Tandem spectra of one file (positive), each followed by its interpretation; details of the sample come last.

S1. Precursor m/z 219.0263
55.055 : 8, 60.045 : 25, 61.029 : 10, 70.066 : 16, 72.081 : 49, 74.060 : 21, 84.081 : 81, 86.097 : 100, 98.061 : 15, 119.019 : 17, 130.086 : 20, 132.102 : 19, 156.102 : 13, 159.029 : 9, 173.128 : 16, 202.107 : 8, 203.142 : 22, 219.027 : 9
By mass alone: 74.060 C3H8NO+. Formula: undetermined. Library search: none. CE 27.5.

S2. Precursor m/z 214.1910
70.066 : 14 "C4H8N+", 72.081 : 100 "C4H10N+", 84.081 : 9 "C5H10N+", 98.097 : 63 "C6H12N+", 100.076 : 60 "C5H10NO+", 110.060 : 5 "C6H8NO+", 114.091 : 18 "C6H12NO+", 116.071 : 19, 126.091 : 5 "C7H12NO+ (loss of C4H12N2)", 132.958 : 9, 142.086 : 43, 143.118 : 7 "C7H15N2O+ (loss of C4H9N)", 150.969 : 26, 168.048 : 5, 171.149 : 15 "C9H19N2O+ (loss of C2H5N)", 191.971 : 9, 209.982 : 6, 214.191 : 15 "C11H24N3O+ (precursor)"
Ion C11H24N3O+, likely [M+H]+ of C11H23N3O; structure open. CE 27.5.

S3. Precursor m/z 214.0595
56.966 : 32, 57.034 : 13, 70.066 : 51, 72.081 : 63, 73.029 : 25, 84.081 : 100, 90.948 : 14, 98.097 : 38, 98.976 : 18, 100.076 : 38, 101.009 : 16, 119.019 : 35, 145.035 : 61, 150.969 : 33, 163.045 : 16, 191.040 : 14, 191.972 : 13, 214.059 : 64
Formula: undetermined. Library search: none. CE 27.5.

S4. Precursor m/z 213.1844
55.055 : 17 "C4H7+", 69.071 : 15 "C5H9+", 81.070 : 13 "C6H9+", 83.086 : 13 "C6H11+", 93.070 : 12 "C7H9+", 95.086 : 30 "C7H11+", 99.081 : 33 "C6H11O+", 100.112 : 22, 107.086 : 30 "C8H11+", 111.081 : 14 "C7H11O+", 121.101 : 52, 135.117 : 9 "C10H15+ (loss of C3H10O2)", 141.115 : 16, 177.164 : 100 "C13H21+ (loss of 2 H2O)", 182.154 : 14, 195.174 : 17 "C13H23O+ (loss of H2O)", 199.181 : 12, 213.181 : 25
Ion C13H25O2+, likely [M+H]+ of C13H24O2; structure open. CE 27.5.

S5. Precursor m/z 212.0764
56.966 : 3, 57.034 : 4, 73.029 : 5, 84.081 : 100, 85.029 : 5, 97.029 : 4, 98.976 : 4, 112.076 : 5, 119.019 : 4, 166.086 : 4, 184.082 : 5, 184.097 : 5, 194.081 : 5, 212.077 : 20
Ranked ion formulas (unconfirmed): C6H14NO7+, score 0.73. If C6H14NO7+: fragments: 184.082 C5H14NO6+, 85.029 C4H5O2+, 73.029 C3H5O2+. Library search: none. CE 27.5.

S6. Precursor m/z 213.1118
79.055 : 16 "C6H7+", 81.070 : 10 "C6H9+", 91.055 : 32 "C7H7+", 93.070 : 29 "C7H9+", 105.070 : 43 "C8H9+", 107.086 : 76 "C8H11+", 119.086 : 100 "C9H11+ (loss of C2H6O4)", 121.101 : 35 "C9H13+ (loss of C2H4O4)", 131.085 : 42 "C10H11+ (loss of CH6O4)", 147.080 : 49 "C10H11O+ (loss of CH6O3)", 149.096 : 44 "C10H13O+ (loss of CH2O2 + H2O)", 159.080 : 11 "C11H11O+ (loss of 3 H2O)", 165.091 : 47 "C10H13O2+ (loss of CH4O2)", 167.106 : 15 "C10H15O2+ (loss of CH2O2)", 177.091 : 38 "C11H13O2+ (loss of 2 H2O)", 195.065 : 25, 195.101 : 47 "C11H15O3+ (loss of H2O)", 213.111 : 51 "C11H17O4+ (precursor)"
Ion C11H17O4+, likely [M+H]+ of C11H16O4; structure open. CE 27.5.

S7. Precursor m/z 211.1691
67.055 : 25 "C5H7+", 81.070 : 32 "C6H9+", 91.055 : 33 "C7H7+", 93.070 : 36 "C7H9+", 95.050 : 88 "C6H7O+", 95.086 : 32 "C7H11+", 99.081 : 53 "C6H11O+", 105.070 : 37 "C8H9+", 109.101 : 35 "C8H13+", 123.044 : 49, 133.101 : 96 "C10H13+ (loss of C3H10O2)", 137.096 : 34 "C9H13O+ (loss of C4H10O)", 151.075 : 28, 151.112 : 53 "C10H15O+ (loss of C3H8O)", 167.070 : 73, 179.070 : 100, 193.122 : 26, 211.168 : 26 "C13H23O2+ (precursor)"
Ion C13H23O2+, likely [M+H]+ of C13H22O2; structure open. CE 27.5.

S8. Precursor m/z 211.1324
55.019 : 19 "C3H3O+", 55.055 : 17 "C4H7+", 67.055 : 36 "C5H7+", 69.071 : 21 "C5H9+", 79.055 : 22 "C6H7+", 81.070 : 100 "C6H9+", 91.055 : 32 "C7H7+", 93.070 : 17 "C7H9+", 95.086 : 25 "C7H11+", 97.065 : 11 "C6H9O+", 105.070 : 42 "C8H9+", 107.086 : 13 "C8H11+", 119.086 : 36 "C9H11+ (loss of C3H8O3)", 121.101 : 27 "C9H13+ (loss of C3H6O3)", 123.117 : 33 "C9H15+ (loss of C3H4O3)", 133.101 : 17 "C10H13+ (loss of C2H6O3)", 147.117 : 67 "C11H15+ (loss of CH2O2 + H2O)", 165.127 : 14 "C11H17O+ (loss of CH2O2)"
A weak lead: FA 12:2;O2, C12H20O4, [M+H-H2O]+. CE 27.5.

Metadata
Organism listed for the study: Pithecellobium dulce
Mass spectrometer: Q Exactive
Data set: Reference metabolome of Pithecellobium dulce, several tissues, redundant spectra removed
